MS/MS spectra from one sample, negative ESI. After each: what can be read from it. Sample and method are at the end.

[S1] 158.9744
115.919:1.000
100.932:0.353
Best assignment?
Likely inorganic or metal-containing ion. Estimated probability 0.80. Retention time: 29.9 min. CE 21.5.

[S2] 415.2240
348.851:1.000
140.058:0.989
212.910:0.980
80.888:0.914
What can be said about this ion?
Tentative composition C23H31N2O5-. Some main peaks are unassigned, so the spectrum may be mixed. Retention time: 29.9 min. CE 21.5.

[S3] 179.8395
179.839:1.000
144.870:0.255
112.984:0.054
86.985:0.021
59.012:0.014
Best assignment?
Likely inorganic or metal-containing ion. Estimated probability 0.80. Retention time: 29.9 min. CE 21.5.

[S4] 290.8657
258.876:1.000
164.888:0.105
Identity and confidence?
Likely inorganic or metal-containing ion. This scan alone may not settle the call. Estimated probability 0.78. Retention time: 29.9 min. CE 21.5.

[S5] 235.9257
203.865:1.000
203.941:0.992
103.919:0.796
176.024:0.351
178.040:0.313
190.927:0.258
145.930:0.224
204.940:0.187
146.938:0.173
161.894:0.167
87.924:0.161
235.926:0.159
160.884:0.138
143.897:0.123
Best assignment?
Likely inorganic or metal-containing ion. Estimated probability 0.80. Retention time: 29.9 min. CE 21.5.

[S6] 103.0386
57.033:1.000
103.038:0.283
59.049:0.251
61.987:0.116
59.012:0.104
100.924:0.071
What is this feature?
Losses from the precursor: CO2 to 59.049, CH2O2 to 57.033. Retention time: 29.9 min. CE 21.5.

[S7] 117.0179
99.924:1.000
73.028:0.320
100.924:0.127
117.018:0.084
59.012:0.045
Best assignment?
Likely inorganic or metal-containing ion. Estimated probability 0.80. The spectrum may be mixed. Retention time: 29.9 min. CE 21.5.

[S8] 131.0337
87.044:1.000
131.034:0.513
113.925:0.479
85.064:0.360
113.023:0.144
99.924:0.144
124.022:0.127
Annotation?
Losses from the precursor: H2O to 113.023, CO2 to 87.044. Retention time: 29.9 min. CE 21.5.

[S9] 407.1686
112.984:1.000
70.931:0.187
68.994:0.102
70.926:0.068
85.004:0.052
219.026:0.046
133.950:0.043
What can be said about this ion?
The ion is C19H26F3O6-. Another ion of the same compound would help confirm this. Retention time: 29.9 min. CE 21.5.

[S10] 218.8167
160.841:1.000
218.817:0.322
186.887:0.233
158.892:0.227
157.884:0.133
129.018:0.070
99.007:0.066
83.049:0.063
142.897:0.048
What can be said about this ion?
Likely inorganic or metal-containing ion. Estimated probability 0.80. The spectrum may be mixed. Retention time: 29.9 min. CE 21.5.

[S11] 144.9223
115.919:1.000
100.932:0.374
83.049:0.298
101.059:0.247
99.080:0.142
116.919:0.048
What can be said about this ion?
Likely inorganic or metal-containing ion. Estimated probability 0.80. Retention time: 29.9 min. CE 21.5.

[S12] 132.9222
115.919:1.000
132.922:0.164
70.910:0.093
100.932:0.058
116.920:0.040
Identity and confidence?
Likely inorganic or metal-containing ion. This scan alone may not settle the call. Estimated probability 0.78. Retention time: 29.9 min. CE 21.5.

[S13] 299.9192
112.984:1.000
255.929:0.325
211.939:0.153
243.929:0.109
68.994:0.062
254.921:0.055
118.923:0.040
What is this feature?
Likely inorganic or metal-containing ion. Estimated probability 0.80. Retention time: 29.9 min. CE 21.5.

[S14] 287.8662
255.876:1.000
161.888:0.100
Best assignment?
Likely inorganic or metal-containing ion. This scan alone may not settle the call. Estimated probability 0.78. Retention time: 29.9 min. CE 21.5.

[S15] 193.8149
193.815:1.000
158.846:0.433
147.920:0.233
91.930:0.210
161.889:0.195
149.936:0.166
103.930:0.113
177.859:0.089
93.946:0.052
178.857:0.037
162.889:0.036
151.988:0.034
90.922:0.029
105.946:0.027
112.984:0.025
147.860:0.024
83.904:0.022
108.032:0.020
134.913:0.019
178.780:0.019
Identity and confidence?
Likely inorganic or metal-containing ion. Estimated probability 0.80. The spectrum may be mixed. Retention time: 29.9 min. CE 21.5.

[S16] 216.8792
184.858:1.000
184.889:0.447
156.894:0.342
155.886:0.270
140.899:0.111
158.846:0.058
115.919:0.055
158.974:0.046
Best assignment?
Likely inorganic or metal-containing ion. Estimated probability 0.80. Retention time: 29.9 min. CE 21.5.

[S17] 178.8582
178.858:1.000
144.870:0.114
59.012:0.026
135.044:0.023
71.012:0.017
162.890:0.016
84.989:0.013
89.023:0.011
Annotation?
Likely inorganic or metal-containing ion. This scan alone may not settle the call. Estimated probability 0.78. Retention time: 29.9 min. CE 21.5.

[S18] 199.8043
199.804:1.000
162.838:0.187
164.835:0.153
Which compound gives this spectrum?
Likely inorganic or metal-containing ion. This scan alone may not settle the call. Estimated probability 0.78. Retention time: 29.9 min. CE 21.5.

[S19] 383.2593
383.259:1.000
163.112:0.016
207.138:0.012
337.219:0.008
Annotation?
The ion is C25H35O3-. This scan alone may not settle the call. Retention time: 29.9 min. CE 21.5.

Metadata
Species: Solanum lycopersicum
Acquired on: Thermo Q Exactive Plus Orbitrap
Study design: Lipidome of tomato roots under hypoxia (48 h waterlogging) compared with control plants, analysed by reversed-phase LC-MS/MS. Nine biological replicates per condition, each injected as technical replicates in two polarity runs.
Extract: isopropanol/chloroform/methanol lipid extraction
Material: roots
Strain: Moneymaker
Method: C30 reversed phase, negative mode
Treatment: hypoxia (48 h waterlogging)
Project: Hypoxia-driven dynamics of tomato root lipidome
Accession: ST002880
